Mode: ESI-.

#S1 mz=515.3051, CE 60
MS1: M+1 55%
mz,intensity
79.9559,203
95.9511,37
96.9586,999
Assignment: Best ion formula, uncertain: C27H47O7S-. A better scan would help confirm this. tR 437 s.

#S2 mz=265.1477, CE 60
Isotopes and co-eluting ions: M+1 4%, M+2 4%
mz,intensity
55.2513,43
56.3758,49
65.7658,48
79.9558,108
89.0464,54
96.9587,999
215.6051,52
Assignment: Best ion formula, uncertain: C12H25O4S-. tR 460 s.

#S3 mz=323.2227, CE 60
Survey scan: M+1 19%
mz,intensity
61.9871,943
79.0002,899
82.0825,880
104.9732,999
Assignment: Best ion formula, uncertain: C19H31O4-. Some main peaks are unassigned, so the spectrum may be mixed. tR 468 s.

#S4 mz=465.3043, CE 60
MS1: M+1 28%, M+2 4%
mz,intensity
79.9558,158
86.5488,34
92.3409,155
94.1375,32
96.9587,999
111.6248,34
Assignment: The ion is C27H45O4S-. A better scan would help confirm this. tR 471 s.

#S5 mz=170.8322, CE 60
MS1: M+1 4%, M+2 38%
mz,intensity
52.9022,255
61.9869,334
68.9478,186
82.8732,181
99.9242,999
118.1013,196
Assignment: Reads as inorganic or metal-containing ion. tR 482 s.

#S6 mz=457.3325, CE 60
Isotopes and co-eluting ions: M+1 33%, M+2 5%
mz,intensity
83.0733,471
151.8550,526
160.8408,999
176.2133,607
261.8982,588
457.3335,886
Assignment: Best ion formula, uncertain: C29H45O4-. Some main peaks are unassigned, so the spectrum may be mixed. tR 495 s.

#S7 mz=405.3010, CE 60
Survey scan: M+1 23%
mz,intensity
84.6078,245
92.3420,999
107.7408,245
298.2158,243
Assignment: The ion is C25H41O4-. A better scan would help confirm this. Some main peaks are unassigned, so the spectrum may be mixed. tR 499 s.

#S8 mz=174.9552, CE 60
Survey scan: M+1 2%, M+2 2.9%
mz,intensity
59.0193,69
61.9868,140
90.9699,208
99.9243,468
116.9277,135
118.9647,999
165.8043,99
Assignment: Reads as inorganic or metal-containing ion. tR 527 s.

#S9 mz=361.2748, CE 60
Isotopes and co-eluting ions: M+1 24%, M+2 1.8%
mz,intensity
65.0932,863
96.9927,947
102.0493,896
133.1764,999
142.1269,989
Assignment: Best ion formula, uncertain: C23H37O3-. Another ion of the same compound would help confirm this. Some main peaks are unassigned, so the spectrum may be mixed. tR 536 s.

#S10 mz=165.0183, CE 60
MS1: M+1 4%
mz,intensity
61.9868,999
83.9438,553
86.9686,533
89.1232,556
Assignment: Reads as inorganic or metal-containing ion. tR 553 s.

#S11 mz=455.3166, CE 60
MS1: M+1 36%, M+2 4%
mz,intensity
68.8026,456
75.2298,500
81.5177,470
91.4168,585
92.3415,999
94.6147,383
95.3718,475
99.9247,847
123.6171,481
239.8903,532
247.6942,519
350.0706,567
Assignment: Best ion formula, uncertain: C29H43O4-. Some main peaks are unassigned, so the spectrum may be mixed. tR 585 s.

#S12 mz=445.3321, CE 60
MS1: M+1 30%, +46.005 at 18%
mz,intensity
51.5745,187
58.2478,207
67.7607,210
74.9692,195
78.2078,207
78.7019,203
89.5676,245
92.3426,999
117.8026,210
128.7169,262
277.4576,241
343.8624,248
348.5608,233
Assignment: Best ion formula, uncertain: C28H45O4-. A better scan would help confirm this. Some main peaks are unassigned, so the spectrum may be mixed. tR 587 s.

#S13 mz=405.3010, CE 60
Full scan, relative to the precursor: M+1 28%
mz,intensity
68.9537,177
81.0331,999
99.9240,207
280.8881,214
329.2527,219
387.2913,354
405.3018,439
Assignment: Best ion formula, uncertain: C25H41O4-. A better scan would help confirm this. tR 598 s.

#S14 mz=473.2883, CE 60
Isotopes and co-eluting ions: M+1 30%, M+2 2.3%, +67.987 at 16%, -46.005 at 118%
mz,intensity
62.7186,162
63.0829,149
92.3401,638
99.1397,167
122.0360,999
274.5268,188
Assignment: Best ion formula, uncertain: C26H42NaO6-. Another ion of the same compound would help confirm this. Some main peaks are unassigned, so the spectrum may be mixed. tR 600 s.

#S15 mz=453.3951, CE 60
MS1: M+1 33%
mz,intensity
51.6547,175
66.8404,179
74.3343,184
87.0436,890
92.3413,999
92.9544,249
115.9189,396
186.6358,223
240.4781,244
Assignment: Best ion formula, uncertain: C28H53O4-. A better scan would help confirm this. Some main peaks are unassigned, so the spectrum may be mixed. tR 624 s.

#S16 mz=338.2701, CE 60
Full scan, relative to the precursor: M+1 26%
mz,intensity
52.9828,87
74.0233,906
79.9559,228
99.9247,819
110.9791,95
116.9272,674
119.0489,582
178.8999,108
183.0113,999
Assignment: Best ion formula, uncertain: C20H36NO3-. Some main peaks are unassigned, so the spectrum may be mixed. tR 626 s.

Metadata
Species: Rattus norvegicus
Mass spectrometer: Thermo Q Exactive Orbitrap
Sample metadata: time: 2 weeks; treatment: Rhododendron molle extract; health: CCl4-induced liver fibrosis; dose: 0.07875 g/kg body weight; material: feces
Data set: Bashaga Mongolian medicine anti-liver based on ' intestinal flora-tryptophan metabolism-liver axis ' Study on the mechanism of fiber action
